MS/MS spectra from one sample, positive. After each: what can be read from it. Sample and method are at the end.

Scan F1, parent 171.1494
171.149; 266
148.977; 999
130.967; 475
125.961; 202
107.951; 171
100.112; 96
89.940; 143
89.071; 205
Ion formula probably C9H19N2O+. Some main peaks are unassigned, so the spectrum may be mixed. It comes off at 0.6 min.

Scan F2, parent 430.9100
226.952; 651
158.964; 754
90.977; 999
Reads as inorganic or metal-containing ion. Confidence 0.80. It comes off at 0.6 min.

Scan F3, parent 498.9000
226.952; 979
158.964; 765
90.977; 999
Probably not a sample metabolite as such: salt cluster ion, C7H3O10F6Na6+. Confidence 0.96. It comes off at 0.6 min.

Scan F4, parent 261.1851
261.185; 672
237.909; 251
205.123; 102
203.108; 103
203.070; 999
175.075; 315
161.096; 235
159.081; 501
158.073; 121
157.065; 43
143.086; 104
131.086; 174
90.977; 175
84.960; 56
Ion formula probably C17H25O2+. This scan alone may not settle the call. Confidence 0.74. It comes off at 0.6 min.
Assigned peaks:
- 261.185 C17H25O2+ (precursor)
- 205.123 C13H17O2+ loss of C4H8
- 203.108 C13H15O2+ loss of C4H10
- 175.075 C11H11O2+ loss of C6H14
- 161.096 C11H13O+
- 159.081 C11H11O+
- 158.073 C11H10O+•
- 143.086 C11H11+
- 131.086 C10H11+

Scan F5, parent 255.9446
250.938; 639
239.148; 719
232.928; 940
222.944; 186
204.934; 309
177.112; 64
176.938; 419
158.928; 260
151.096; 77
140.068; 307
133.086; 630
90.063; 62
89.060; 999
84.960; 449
Reads as inorganic or metal-containing ion. Confidence 0.80. It comes off at 0.6 min.

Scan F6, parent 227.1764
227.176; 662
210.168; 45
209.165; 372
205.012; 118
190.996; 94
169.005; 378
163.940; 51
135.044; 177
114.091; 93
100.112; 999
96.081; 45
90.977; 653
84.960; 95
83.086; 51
Ion formula probably C12H23N2O2+. This scan alone may not settle the call. Confidence 0.74. It comes off at 0.6 min.
Assigned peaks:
- 227.176 C12H23N2O2+ (precursor)
- 209.165 C12H21N2O+ loss of H2O
- 114.091 C6H12NO+
- 100.112 C6H14N+
- 96.081 C6H10N+
- 83.086 C6H11+

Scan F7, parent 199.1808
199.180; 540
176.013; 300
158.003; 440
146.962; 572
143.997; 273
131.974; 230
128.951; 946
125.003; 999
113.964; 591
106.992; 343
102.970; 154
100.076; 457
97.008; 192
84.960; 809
Ion formula probably C11H23N2O+. The call may need more than this one scan. Some main peaks are unassigned, so the spectrum may be mixed. It comes off at 0.6 min.

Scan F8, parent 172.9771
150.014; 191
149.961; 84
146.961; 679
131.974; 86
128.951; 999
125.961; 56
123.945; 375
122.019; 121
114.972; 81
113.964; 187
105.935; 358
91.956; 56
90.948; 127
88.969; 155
Reads as inorganic or metal-containing ion. Confidence 0.80. It comes off at 0.7 min.

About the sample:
Acquired on: Q Exactive
Study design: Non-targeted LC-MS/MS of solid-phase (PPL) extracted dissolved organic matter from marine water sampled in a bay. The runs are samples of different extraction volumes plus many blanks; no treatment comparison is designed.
Run type: blank
Dataset: Marine DOM Hawaii K-Bay Survey
Keywords: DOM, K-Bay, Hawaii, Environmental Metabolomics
